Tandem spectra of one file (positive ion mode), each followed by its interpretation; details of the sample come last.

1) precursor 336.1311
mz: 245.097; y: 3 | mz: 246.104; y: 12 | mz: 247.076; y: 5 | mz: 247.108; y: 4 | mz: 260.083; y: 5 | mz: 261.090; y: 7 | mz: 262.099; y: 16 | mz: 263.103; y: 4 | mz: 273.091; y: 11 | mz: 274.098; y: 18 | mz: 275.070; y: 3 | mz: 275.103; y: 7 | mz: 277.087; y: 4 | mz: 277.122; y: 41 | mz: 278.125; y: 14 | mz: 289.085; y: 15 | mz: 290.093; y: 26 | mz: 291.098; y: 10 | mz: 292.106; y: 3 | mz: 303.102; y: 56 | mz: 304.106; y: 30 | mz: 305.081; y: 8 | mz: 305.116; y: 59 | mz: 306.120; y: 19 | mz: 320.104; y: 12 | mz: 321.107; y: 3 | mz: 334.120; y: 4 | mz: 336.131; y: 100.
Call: Ion formula C21H19O4+; adduct and structure open. The selected precursor is its M+1 isotope peak. Confidence 0.93. Observed at 4.3 min.

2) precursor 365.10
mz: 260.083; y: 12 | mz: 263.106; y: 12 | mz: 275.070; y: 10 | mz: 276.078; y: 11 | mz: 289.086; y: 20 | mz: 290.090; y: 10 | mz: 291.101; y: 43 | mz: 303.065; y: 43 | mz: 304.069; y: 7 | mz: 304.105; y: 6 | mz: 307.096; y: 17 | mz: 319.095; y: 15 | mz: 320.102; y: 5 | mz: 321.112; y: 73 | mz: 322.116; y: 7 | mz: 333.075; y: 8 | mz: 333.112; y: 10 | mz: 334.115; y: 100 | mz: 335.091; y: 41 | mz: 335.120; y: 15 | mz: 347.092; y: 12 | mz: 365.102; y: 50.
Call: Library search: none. No formula scored well. Observed at 4.3 min.

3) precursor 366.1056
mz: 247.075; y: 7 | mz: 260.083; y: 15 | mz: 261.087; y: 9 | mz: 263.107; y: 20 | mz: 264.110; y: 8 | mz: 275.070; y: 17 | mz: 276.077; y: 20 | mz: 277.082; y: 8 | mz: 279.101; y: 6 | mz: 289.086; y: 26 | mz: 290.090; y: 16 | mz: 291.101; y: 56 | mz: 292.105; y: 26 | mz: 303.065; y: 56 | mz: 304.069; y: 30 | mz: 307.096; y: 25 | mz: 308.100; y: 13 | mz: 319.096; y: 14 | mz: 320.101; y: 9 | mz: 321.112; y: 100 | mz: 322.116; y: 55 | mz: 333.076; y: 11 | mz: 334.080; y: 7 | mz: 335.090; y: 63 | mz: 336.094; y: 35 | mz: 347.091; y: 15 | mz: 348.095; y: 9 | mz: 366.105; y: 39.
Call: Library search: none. No formula scored well. Observed at 4.3 min.

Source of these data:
Species: Euphorbiaceae
Instrument: Q-Exactive Plus
Preparation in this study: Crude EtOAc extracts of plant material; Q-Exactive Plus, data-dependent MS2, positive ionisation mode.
Method: Q-Exactive Plus, ddMS2, positive mode
Extract: ethyl acetate
Material: plant crude extract
Setting: New Caledonia
Study: New Caledonian Euphorbiaceae part1
Tags: euphorbiaceae, new-caledonia
Repository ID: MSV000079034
